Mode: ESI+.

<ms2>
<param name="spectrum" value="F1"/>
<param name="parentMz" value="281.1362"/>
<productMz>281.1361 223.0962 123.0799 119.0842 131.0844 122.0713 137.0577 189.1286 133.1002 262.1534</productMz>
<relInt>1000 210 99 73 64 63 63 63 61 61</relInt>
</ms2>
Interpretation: Best ion formula, uncertain: C13H22NaO5+. Observed at 182 s.

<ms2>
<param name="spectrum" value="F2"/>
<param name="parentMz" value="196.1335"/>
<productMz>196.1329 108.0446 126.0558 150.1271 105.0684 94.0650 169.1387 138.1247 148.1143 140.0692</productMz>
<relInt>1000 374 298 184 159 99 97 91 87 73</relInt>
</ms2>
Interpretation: The ion is C11H18NO2+. A better scan would help confirm this. Confidence 0.97. Observed at 185 s.
Peaks:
m/z 94.0650 C6H8N+
m/z 108.0446 C6H6NO+ (C5H12O lost)
m/z 126.0558 C6H8NO2+ (C5H10 lost)
m/z 150.1271 C10H16N+ (CH2O2 lost)
m/z 196.1329 C11H18NO2+ precursor

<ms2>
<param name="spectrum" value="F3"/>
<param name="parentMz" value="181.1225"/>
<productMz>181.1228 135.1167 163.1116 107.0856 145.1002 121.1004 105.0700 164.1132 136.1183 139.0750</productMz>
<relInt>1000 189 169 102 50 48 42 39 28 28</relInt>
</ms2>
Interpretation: Likely Dihydroactinidiolide, CC1(C)CCCC2(C)OC(=O)C=C12 (C11H16O2, [M+H]+). Confidence 0.74. Observed at 194 s.
Ranked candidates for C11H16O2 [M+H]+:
Dihydroactinidiolide, CC1(C)CCCC2(C)OC(=O)C=C12 (74%)
3,6,6-trimethyl-4,5,7,7a-tetrahydro-1-benzofuran-2-one, CC1=C2CCC(C)(C)CC2OC1=O (6%)
3,4-dimethyl-1-oxaspiro[4.5]dec-3-en-2-one, CC1=C(C)C2(CCCCC2)OC1=O (5%)
none of these (15%)
Peaks:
m/z 105.0700 C8H9+ (C3H8O2 lost)
m/z 107.0856 C8H11+ (C3H6O2 lost)
m/z 121.1004 C9H13+ (C2H4O2 lost)
m/z 135.1167 C10H15+ (CH2O2 lost)
m/z 139.0750 C8H11O2+ (C3H6 lost)
m/z 145.1002 C11H13+ (2 H2O lost)
m/z 163.1116 C11H15O+ (H2O lost)
m/z 181.1228 C11H17O2+ precursor

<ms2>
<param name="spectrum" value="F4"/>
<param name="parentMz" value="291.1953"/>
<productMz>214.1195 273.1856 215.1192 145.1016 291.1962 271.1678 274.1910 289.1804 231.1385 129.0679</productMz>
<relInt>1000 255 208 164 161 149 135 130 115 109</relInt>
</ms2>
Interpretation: The ion is C18H27O3+. Some main peaks are unassigned, so the spectrum may be mixed. Observed at 197 s.

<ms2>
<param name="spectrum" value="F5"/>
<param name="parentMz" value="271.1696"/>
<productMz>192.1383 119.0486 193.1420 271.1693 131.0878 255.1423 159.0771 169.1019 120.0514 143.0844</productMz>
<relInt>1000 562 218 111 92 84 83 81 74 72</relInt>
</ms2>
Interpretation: Likely formula C18H22O2 ([M+H]+, ion C18H23O2+). Some main peaks are unassigned, so the spectrum may be mixed. Observed at 200 s.

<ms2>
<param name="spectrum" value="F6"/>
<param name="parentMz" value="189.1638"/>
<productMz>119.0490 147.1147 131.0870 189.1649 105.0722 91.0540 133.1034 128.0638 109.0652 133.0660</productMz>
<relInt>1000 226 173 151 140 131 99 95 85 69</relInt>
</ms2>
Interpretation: Best ion formula, uncertain: C14H21+. This spectrum alone may not be enough to confirm it. Some main peaks are unassigned, so the spectrum may be mixed. Observed at 211 s.

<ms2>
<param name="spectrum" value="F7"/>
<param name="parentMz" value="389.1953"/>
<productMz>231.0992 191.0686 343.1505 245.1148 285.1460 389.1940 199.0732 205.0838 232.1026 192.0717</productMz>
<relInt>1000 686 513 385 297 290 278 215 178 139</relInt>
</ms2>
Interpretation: Best ion formula, uncertain: C20H30NaO6+. A better scan would help confirm this. Confidence 0.63. Observed at 212 s.
Peaks:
m/z 191.0686 C9H12NaO3+
m/z 199.0732 C11H12NaO2+
m/z 205.0838 C10H14NaO3+
m/z 231.0992 C12H16NaO3+
m/z 245.1148 C13H18NaO3+
m/z 285.1460 C16H22NaO3+
m/z 343.1505 C18H24NaO5+ (C2H6O lost)
m/z 389.1940 C20H30NaO6+ precursor

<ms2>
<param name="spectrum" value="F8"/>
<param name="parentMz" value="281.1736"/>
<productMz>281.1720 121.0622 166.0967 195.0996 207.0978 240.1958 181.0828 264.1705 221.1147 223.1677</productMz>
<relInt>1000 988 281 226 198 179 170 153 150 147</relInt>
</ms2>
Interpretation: Unassigned. Observed at 223 s.

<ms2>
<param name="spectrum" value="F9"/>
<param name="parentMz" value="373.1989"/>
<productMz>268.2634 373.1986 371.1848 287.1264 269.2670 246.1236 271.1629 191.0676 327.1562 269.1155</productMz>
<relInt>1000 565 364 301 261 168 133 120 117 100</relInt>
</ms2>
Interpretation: Best ion formula, uncertain: C20H30NaO5+. Observed at 226 s.

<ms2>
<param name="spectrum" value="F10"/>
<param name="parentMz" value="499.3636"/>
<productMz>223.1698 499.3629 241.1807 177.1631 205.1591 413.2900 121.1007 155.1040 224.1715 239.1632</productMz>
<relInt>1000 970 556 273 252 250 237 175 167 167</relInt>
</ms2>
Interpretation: Best ion formula, uncertain: C28H51O7+. Confidence 0.55. Observed at 226 s.
Peaks:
m/z 121.1007 C9H13+
m/z 177.1631 C13H21+
m/z 205.1591 C14H21O+
m/z 223.1698 C14H23O2+
m/z 239.1632 C14H23O3+
m/z 241.1807 C14H25O3+
m/z 413.2900 C23H41O6+ (C5H10O lost)
m/z 499.3629 C28H51O7+ precursor

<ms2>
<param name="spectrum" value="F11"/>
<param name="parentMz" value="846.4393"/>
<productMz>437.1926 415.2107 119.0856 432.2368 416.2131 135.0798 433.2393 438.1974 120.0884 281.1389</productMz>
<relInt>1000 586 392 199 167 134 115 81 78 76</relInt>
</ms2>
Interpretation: Best ion formula, uncertain: C48H64NO12+. This ion alone may not settle the call. Confidence 0.69. Observed at 233 s.
Peaks:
m/z 119.0856 C9H11+
m/z 135.0798 C9H11O+
m/z 281.1389 C15H21O5+
m/z 415.2107 C24H31O6+
m/z 432.2368 C24H34NO6+

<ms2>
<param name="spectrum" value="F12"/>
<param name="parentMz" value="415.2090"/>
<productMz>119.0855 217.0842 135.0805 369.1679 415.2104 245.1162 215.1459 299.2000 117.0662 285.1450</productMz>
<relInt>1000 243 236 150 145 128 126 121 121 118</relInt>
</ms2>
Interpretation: Likely formula C22H32O6 ([M+Na]+, ion C22H32NaO6+). Confidence 0.72. Observed at 241 s.
Peaks:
m/z 119.0855 C9H11+
m/z 135.0805 C9H11O+
m/z 217.0842 C11H14NaO3+
m/z 285.1450 C16H22NaO3+
m/z 369.1679 C20H26NaO5+ (C2H6O lost)
m/z 415.2104 C22H32NaO6+ precursor

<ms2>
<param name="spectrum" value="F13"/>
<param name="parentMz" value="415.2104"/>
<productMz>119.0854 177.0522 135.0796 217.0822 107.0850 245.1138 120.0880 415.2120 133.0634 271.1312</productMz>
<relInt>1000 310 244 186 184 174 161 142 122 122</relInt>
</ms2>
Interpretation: Best ion formula, uncertain: C24H31O6+. Confidence 0.53. Observed at 242 s.
Peaks:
m/z 107.0850 C8H11+
m/z 119.0854 C9H11+
m/z 135.0796 C9H11O+
m/z 271.1312 C17H19O3+
m/z 415.2120 C24H31O6+ precursor

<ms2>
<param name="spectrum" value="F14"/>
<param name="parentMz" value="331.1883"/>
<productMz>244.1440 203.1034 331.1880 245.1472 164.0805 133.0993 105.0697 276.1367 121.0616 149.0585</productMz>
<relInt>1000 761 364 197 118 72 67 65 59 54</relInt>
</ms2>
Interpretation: Likely formula C18H28O4 ([M+Na]+, ion C18H28NaO4+). Confidence 0.72. Observed at 256 s.
Peaks:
m/z 105.0697 C8H9+
m/z 121.0616 C6H10NaO+
m/z 149.0585 C9H9O2+
m/z 203.1034 C11H16NaO2+
m/z 331.1880 C18H28NaO4+ precursor

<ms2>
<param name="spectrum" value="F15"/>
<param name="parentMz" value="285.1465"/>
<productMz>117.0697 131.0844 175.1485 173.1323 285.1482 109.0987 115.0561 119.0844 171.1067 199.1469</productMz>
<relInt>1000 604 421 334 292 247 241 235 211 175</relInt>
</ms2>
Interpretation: Best ion formula, uncertain: C16H22NaO3+. Confidence 0.65. Observed at 263 s.
Peaks:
m/z 117.0697 C9H9+
m/z 119.0844 C9H11+
m/z 131.0844 C10H11+
m/z 173.1323 C13H17+
m/z 175.1485 C13H19+
m/z 285.1482 C16H22NaO3+ precursor

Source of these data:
Species: Cyanobacteria
MS platform: maXis
Study: Cyanobacteria Plate 32 33 34
MassIVE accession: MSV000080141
